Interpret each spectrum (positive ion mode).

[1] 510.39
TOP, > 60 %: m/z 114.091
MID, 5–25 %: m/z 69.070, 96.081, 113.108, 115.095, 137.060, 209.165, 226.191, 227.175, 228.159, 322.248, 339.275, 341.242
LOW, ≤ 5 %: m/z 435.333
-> Low-mass fragments fit 114.091 C6H12NO+, 113.108 C6H13N2+, 96.081 C6H10N+, 69.070 C5H9+. No formula scored well. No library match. RT 2.6 min.

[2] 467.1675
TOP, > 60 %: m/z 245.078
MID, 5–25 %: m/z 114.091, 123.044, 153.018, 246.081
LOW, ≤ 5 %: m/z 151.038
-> Low-mass fragments fit 123.044 C7H7O2+, 114.091 C6H12NO+. No formula scored well. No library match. RT 2.8 min.

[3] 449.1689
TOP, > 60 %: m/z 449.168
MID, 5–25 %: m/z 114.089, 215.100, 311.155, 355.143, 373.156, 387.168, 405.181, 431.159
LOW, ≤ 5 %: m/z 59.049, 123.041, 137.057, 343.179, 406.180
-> No formula scored well. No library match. RT 2.9 min.

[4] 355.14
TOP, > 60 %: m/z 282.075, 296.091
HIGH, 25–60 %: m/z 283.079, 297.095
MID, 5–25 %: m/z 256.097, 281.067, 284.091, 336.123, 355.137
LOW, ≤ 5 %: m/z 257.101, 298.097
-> No formula scored well. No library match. RT 3.1 min.

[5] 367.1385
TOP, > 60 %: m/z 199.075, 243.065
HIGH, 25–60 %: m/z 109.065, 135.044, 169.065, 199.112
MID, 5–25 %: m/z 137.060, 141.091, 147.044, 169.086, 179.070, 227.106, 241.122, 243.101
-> Low-mass fragments fit 141.091 C8H13O2+, 109.065 C7H9O+. No formula scored well. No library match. RT 2.5 min.

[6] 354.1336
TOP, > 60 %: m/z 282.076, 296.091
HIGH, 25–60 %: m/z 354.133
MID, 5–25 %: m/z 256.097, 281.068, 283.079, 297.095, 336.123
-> No formula scored well. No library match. RT 3.1 min.

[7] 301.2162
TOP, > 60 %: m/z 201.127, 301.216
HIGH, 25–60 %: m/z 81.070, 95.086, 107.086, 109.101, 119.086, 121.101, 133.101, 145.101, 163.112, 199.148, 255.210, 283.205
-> Low-mass fragments fit 163.112 C11H15O+, 145.101 C11H13+, 133.101 C10H13+, 119.086 C9H11+, 109.101 C8H13+, 107.086 C8H11+, 95.086 C7H11+, 81.070 C6H9+. No formula scored well. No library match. RT 3.0 min.

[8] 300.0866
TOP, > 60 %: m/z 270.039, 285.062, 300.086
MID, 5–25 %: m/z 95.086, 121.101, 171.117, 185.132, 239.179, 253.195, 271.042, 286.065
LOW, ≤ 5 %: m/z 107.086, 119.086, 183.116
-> Low-mass fragments fit 95.086 C7H11+. No formula scored well. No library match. RT 3.1 min.

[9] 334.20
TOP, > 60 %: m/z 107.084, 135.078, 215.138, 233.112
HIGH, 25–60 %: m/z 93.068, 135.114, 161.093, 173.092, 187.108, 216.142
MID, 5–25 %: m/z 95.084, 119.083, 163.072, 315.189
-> No formula scored well. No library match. RT 2.9 min.

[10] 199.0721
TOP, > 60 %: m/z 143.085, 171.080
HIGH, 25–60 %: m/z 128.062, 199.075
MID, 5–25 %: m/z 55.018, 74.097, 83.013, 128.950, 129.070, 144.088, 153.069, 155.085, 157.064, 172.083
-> Low-mass fragments fit 129.070 C10H9+, 83.013 C4H3O2+, 55.018 C3H3O+. No formula scored well. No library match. RT 2.9 min.

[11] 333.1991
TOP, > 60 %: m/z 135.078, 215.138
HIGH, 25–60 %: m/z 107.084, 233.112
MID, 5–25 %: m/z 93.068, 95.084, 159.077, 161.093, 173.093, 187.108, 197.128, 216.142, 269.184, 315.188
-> No formula scored well. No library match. RT 2.9 min.

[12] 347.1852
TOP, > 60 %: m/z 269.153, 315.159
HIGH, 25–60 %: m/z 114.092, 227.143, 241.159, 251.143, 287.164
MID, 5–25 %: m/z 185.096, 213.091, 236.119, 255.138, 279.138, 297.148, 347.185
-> Low-mass fragments fit 114.092 C6H12NO+. No formula scored well. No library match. RT 2.5 min.

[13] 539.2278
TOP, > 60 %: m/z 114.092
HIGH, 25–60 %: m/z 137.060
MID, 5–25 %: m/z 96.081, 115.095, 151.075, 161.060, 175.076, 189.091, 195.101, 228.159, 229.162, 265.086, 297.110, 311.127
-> Low-mass fragments fit 114.092 C6H12NO+, 96.081 C6H10N+. No formula scored well. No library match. RT 2.6 min.

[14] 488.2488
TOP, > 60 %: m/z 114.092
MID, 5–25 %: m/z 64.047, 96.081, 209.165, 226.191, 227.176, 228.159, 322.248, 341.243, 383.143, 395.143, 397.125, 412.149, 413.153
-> Low-mass fragments fit 114.092 C6H12NO+, 96.081 C6H10N+. No formula scored well. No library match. RT 2.5 min.

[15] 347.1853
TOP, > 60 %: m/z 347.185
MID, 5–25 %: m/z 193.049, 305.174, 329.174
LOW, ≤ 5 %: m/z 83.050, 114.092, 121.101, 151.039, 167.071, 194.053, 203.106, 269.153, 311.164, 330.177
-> Low-mass fragments fit 167.071 C9H11O3+, 151.039 C8H7O3+, 114.092 C6H12NO+, 83.050 C5H7O+. No formula scored well. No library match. RT 3.1 min.

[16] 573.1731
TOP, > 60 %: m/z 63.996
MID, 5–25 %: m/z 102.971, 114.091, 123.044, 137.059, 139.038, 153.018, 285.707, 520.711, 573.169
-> Low-mass fragments fit 123.044 C7H7O2+, 114.091 C6H12NO+. No formula scored well. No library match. RT 3.1 min.

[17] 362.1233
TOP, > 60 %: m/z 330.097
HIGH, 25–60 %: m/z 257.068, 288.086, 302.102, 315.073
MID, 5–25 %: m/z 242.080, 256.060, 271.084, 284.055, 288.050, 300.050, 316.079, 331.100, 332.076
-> No formula scored well. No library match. RT 3.1 min.

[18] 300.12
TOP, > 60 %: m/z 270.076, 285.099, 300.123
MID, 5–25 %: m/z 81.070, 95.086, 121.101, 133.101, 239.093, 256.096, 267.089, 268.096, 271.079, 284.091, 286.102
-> Low-mass fragments fit 133.101 C10H13+, 95.086 C7H11+, 81.070 C6H9+. No formula scored well. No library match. RT 3.3 min.

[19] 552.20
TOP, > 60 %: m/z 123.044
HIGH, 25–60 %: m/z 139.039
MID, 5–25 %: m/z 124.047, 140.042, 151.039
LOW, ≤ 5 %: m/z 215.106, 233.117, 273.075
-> Low-mass fragments fit 151.039 C8H7O3+, 139.039 C7H7O3+, 123.044 C7H7O2+. No formula scored well. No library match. RT 3.1 min.

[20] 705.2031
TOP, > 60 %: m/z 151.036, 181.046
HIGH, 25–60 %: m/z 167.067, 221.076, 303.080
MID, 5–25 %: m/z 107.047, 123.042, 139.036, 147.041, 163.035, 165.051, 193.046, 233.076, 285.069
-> No formula scored well. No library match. RT 2.9 min.

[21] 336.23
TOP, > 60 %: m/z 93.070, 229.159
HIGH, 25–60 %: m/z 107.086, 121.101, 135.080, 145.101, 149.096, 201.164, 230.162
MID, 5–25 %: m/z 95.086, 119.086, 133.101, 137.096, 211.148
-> Low-mass fragments fit 149.096 C10H13O+, 145.101 C11H13+, 137.096 C9H13O+, 135.080 C9H11O+, 133.101 C10H13+, 119.086 C9H11+, 107.086 C8H11+, 95.086 C7H11+, 93.070 C7H9+. No formula scored well. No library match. RT 2.7 min.

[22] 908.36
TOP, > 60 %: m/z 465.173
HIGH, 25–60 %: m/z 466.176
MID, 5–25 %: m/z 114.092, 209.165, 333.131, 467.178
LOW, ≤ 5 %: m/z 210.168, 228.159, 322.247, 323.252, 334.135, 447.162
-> Ion formula probably C42H60NaO20+. What was isolated is the M+1 isotope of that ion. RT 2.5 min.

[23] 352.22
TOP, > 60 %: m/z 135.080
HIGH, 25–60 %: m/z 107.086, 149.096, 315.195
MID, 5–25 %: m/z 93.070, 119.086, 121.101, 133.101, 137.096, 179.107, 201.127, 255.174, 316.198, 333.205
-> Ion formula probably C20H31O5+. What was isolated is the M+1 isotope of that ion. RT 2.7 min.

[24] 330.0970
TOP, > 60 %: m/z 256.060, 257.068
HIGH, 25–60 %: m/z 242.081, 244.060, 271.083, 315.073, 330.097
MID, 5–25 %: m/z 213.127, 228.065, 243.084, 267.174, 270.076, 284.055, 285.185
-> No formula scored well. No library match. RT 3.2 min.

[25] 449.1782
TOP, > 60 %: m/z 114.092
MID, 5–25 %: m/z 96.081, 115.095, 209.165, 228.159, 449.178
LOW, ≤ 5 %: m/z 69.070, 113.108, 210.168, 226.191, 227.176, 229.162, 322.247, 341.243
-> Low-mass fragments fit 114.092 C6H12NO+, 96.081 C6H10N+. No formula scored well. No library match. RT 3.0 min.

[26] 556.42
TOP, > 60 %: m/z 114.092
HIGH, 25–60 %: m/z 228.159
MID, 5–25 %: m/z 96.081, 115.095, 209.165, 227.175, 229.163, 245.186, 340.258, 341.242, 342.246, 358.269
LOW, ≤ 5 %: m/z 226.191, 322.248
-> Low-mass fragments fit 114.092 C6H12NO+, 96.081 C6H10N+. No formula scored well. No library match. RT 2.8 min.

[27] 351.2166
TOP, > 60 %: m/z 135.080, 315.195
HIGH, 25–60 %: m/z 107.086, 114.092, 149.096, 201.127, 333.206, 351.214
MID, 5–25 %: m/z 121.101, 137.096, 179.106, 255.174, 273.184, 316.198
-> Low-mass fragments fit 149.096 C10H13O+, 137.096 C9H13O+, 135.080 C9H11O+, 114.092 C6H12NO+, 107.086 C8H11+. No formula scored well. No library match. RT 2.8 min.

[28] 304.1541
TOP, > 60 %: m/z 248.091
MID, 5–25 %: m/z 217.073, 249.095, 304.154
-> No formula scored well. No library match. RT 2.7 min.

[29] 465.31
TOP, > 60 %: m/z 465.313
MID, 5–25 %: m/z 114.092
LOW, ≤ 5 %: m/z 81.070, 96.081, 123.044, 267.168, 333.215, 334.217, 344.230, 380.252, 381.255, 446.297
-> Low-mass fragments fit 123.044 C7H7O2+, 114.092 C6H12NO+, 96.081 C6H10N+, 81.070 C6H9+. No formula scored well. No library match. RT 2.7 min.

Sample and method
Organism: Euphorbiaceae
MS platform: Q-Exactive Plus
Preparation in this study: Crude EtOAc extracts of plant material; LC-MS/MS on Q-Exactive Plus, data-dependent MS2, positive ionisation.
Extract: ethyl acetate
Method: Q-Exactive Plus, ddMS2, positive mode
Setting: New Caledonia
Material: plant crude extract
Dataset: New Caledonian Euphorbiaceae part2
Repository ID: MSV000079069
